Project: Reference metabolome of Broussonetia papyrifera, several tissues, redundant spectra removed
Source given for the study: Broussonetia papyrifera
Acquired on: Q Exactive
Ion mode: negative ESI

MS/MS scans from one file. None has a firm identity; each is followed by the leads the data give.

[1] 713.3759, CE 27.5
59.0138 (100, C2H3O2-), 71.0138 (31, C3H3O2-), 73.0295 (9, C3H5O2-), 83.0139 (4), 85.0295 (11, C4H5O2-), 89.0245 (15, C3H5O3-), 95.0139 (4), 101.0245 (16, C4H5O3-), 113.0246 (27, C5H5O3-), 119.0351 (6, C4H7O4-), 143.0350 (5, C6H7O4-), 161.0457 (9, C6H9O5-), 179.0562 (4, C6H11O6-), 593.3331 (7, C32H49O10-), 611.3434 (32), 612.3468 (6), 629.3541 (12), 671.3653 (7, C34H55O13-)
Call: Likely formula C36H58O14 ([M-H]-, ion C36H57O14-).

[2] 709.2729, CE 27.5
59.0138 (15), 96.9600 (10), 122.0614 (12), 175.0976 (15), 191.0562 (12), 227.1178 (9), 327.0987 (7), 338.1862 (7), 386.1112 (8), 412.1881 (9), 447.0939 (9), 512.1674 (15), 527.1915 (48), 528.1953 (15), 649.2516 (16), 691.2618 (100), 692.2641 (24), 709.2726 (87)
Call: Fragments with one fitting formula: 122.0614 C7H8NO-, 59.0138 C2H3O2-.

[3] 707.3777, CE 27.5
59.0136 (7, C2H3O2-), 78.9590 (53, O3P-), 96.9696 (5, H2O4P-), 99.0089 (7, C4H3O3-), 152.9958 (83, C3H6O5P-), 163.1126 (5, C11H15O-), 171.0063 (6, C3H8O6P-), 181.1235 (11, C11H17O2-), 199.1332 (5), 207.1026 (22, C12H15O3-), 225.1130 (40, C12H17O4-), 243.1232 (25), 253.2168 (4), 379.1156 (7), 453.1529 (15), 471.1635 (45), 472.1650 (4), 707.3771 (100, C34H60O13P- precursor)
Call: Ion formula probably C34H60O13P-.

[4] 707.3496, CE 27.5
59.0138 (27, C2H3O2-), 71.0138 (20, C3H3O2-), 89.0244 (22, C3H5O3-), 97.0295 (10, C5H5O2-), 101.0244 (16, C4H5O3-), 113.0245 (8, C5H5O3-), 119.0350 (7, C4H7O4-), 125.0245 (5, C6H5O3-), 165.1284 (5, C11H17O-), 171.1027 (9, C9H15O3-), 179.0561 (5, C6H11O6-), 197.1184 (7, C11H17O3-), 235.0820 (5), 291.1967 (35, C18H27O3-), 309.2071 (100, C18H29O4-), 310.2105 (10), 397.1350 (41), 415.1458 (36, C15H27O13-)
Call: Ion formula probably C33H55O16-.

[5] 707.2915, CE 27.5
71.0138 (8, C3H3O2-), 93.0345 (11, C6H5O-), 105.0346 (8, C7H5O-), 111.0452 (7, C6H7O2-), 133.0295 (38, C8H5O2-), 134.0375 (33, C8H6O2-•), 135.0454 (10, C8H7O2-), 137.0244 (16, C7H5O3-), 155.0350 (7, C7H7O4-), 173.0455 (20, C7H9O5-), 177.0192 (29, C9H5O4-), 178.0270 (81, C9H6O4-•), 179.0333 (8), 191.0560 (5, C7H11O6-), 231.1024 (18), 275.0923 (100), 276.0956 (7), 449.1446 (8)
Call: Ion formula probably C35H47O15-.

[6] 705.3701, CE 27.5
59.0138 (9, C2H3O2-), 61.9883 (5), 71.0138 (8, C3H3O2-), 83.0501 (5, C5H7O-), 89.0244 (7, C3H5O3-), 101.0245 (7, C4H5O3-), 113.0244 (4, C5H5O3-), 165.1282 (10, C11H17O-), 183.1389 (78, C11H19O2-), 184.1423 (5), 209.1181 (81, C12H17O3-), 210.1209 (6), 227.1286 (12, C12H19O4-), 253.0926 (7), 307.1908 (6), 673.3434 (100), 674.3477 (22), 705.3726 (8, C34H57O15- precursor)
Call: Likely formula C34H58O15 ([M-H]-, ion C34H57O15-).

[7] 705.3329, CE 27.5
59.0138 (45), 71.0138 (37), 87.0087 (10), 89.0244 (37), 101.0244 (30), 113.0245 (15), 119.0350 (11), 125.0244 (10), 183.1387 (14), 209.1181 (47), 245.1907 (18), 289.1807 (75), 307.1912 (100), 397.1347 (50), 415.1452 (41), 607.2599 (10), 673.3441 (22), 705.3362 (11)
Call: Fragments with one fitting formula: 125.0244 C6H5O3-, 113.0245 C5H5O3-, 101.0244 C4H5O3-, 89.0244 C3H5O3-, 87.0087 C3H3O3-, 71.0138 C3H3O2-, 59.0138 C2H3O2-.

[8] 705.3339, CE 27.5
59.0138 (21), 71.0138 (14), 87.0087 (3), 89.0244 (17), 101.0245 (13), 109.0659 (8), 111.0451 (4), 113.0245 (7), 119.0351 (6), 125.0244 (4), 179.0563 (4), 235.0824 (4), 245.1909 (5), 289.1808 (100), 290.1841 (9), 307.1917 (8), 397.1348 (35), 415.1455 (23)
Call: Composition C33H53O16-; not identified further.
